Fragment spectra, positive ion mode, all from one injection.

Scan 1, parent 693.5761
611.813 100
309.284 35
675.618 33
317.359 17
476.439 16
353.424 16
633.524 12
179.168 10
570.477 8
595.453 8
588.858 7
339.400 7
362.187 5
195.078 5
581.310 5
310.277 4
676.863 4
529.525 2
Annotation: Composition C41H77N2O6+; not identified further. This ion alone may not settle the call. RT 1363 s.

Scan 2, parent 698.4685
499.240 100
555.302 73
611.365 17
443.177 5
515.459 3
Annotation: Unassigned. RT 997 s.

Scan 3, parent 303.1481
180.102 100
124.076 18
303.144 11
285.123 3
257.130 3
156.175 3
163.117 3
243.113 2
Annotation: Ranked ion formulas (unconfirmed): C12H23N4O3S+ (67% of fragment height). Fragments with one fitting formula: 124.076 C7H10NO+. RT 146 s.

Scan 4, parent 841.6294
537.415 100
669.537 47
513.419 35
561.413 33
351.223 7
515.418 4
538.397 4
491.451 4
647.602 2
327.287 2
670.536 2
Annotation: Best ion formula, uncertain: C53H86NaO6+. RT 1508 s.
Assigned peaks: 669.537: C50H69+; 537.415: C32H57O6+

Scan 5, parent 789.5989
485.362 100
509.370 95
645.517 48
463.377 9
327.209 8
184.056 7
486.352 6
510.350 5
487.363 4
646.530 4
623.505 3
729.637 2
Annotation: Best ion formula, uncertain: C49H82NaO6+. This ion alone may not settle the call. RT 1480 s.

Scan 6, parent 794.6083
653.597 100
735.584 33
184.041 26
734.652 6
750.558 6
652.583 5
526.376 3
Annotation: Tentatively the lipid PC 38:3 (C46H86NO8P, [M+H-H2O]+). This scan alone may not settle the call. Confidence 0.52. RT 1304 s.
Assigned peaks: 653.597: C41H82O3P+

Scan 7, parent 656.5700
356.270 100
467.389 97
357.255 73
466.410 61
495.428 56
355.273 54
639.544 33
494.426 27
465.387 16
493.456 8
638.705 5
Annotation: Best ion formula, uncertain: C39H76NO6+. The selected precursor is its M+2 isotope peak. RT 1420 s.

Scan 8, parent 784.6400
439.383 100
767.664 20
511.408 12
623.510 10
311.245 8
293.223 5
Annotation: Best ion formula, uncertain: C49H86NO6+. RT 1500 s.

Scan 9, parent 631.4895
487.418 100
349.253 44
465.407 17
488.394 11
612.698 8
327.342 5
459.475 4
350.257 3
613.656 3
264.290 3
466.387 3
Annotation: Composition C37H68NaO6+; not identified further. This scan alone may not settle the call. RT 1359 s.

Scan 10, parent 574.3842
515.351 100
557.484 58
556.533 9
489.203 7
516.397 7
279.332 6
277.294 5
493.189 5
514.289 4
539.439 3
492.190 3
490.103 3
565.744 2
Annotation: Likely formula C28H58NO7P ([M+Na]+, ion C28H58NNaO7P+). Class: Glycerophospholipids. This scan alone may not settle the call. Confidence 0.88. RT 676 s.
Candidates for C28H58NO7P [M+Na]+, with the chance of each: CC(C)CCCCCCCCCCCCCC(C)CC(=O)OCC(O)COP(=O)([O-])OCC[N+](C)(C)C: 0.05; CCCCCCCCCCCCCCCCOC(C)(C)C(COP(=O)([O-])OCC[N+](C)(C)C)OC(C)=O: 0.03; not listed: 0.92
Assigned peaks: 515.351: C28H52O6P+ (H6NNaO lost)

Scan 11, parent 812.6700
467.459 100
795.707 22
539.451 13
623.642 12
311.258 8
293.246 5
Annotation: Likely formula C51H86O6 ([M+NH4]+, ion C51H90NO6+). This scan alone may not settle the call. Confidence 0.79. RT 1541 s.
Assigned peaks: 467.459: C34H59+; 311.258: C19H35O3+; 293.246: C19H33O2+

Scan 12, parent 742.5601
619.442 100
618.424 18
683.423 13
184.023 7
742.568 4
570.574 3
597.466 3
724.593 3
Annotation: Ranked ion formulas (unconfirmed): C45H76NO7+ (58% of fragment height). RT 977 s.

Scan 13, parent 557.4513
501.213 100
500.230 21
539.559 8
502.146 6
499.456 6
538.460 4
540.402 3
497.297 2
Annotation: Composition C31H61N2O6+; not identified further. This ion alone may not settle the call. Much of the strong signal is not assigned to this ion. RT 1000 s.

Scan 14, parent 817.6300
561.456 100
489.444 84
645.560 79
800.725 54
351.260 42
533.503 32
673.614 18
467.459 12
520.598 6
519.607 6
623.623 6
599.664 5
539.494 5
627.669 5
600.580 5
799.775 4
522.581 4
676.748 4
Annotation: Best ion formula, uncertain: C51H86NaO6+. This ion alone may not settle the call. Confidence 0.89. RT 1544 s.
Assigned peaks: 673.614: C44H81O4+

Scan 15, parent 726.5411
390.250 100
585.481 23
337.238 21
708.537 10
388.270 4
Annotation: Best ion formula, uncertain: C41H77NO7P+. This scan alone may not settle the call. RT 1240 s.

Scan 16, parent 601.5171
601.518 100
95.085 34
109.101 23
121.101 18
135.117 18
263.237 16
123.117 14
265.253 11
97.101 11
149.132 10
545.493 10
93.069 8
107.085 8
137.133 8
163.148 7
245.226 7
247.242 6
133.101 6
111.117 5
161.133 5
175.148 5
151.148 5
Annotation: Best ion formula, uncertain: C39H69O4+. Confidence 0.85. RT 1528 s.
Assigned peaks: 601.518: precursor; 545.493: C36H65O3+ (C3H4O lost); 265.253: C18H33O+; 263.237: C18H31O+; 247.242: C18H31+; 245.226: C18H29+; 175.148: C13H19+; 163.148: C12H19+; 161.133: C12H17+; 151.148: C11H19+; 149.132: C11H17+; 137.133: C10H17+; 135.117: C10H15+; 133.101: C10H13+; 123.117: C9H15+; 121.101: C9H13+; 111.117: C8H15+; 109.101: C8H13+; 107.085: C8H11+; 97.101: C7H13+; 95.085: C7H11+; 93.069: C7H9+

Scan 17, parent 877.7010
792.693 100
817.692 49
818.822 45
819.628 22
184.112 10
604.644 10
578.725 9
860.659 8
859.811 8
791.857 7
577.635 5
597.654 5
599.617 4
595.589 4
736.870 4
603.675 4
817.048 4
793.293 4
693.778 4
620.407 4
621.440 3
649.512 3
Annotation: Composition C55H93N2O6+; not identified further. This ion alone may not settle the call. RT 1509 s.

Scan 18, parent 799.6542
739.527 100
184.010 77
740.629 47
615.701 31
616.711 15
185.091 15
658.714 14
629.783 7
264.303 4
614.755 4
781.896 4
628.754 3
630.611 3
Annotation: Composition C49H87N2O6+; not identified further. This ion alone may not settle the call. RT 1457 s.

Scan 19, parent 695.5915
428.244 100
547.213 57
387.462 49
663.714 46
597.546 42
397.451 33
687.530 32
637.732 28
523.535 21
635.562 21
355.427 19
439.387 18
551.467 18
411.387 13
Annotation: Composition C41H79N2O6+; not identified further. This ion alone may not settle the call. RT 1415 s.

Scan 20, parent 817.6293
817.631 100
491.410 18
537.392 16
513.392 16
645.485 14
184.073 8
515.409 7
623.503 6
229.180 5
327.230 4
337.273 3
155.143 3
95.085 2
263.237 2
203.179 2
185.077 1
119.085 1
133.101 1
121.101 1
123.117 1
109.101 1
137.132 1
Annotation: Fragments with one fitting formula: 155.143 C10H19O+, 133.101 C10H13+, 123.117 C9H15+, 121.101 C9H13+, 119.085 C9H11+, 109.101 C8H13+, 95.085 C7H11+. RT 1520 s.

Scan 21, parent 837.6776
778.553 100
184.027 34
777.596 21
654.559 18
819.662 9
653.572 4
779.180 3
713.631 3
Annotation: Best ion formula, uncertain: C49H94N2O6P+. This scan alone may not settle the call. Much of the strong signal is not assigned to this ion. RT 1353 s.

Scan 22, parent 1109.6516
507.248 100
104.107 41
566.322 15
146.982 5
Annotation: Best ion formula, uncertain: C56H100N2NaO14P2+. Class: Glycerophospholipids. Confidence 0.88. RT 412 s.
Assigned peaks: 146.982: C2H5NaO4P+; 104.107: C5H14NO+

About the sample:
Sample origin: Homo sapiens
MS platform: LTQ Velos ETD
Material: blood plasma
Method: LC-MS/MS lipidomics positive mode
Clinical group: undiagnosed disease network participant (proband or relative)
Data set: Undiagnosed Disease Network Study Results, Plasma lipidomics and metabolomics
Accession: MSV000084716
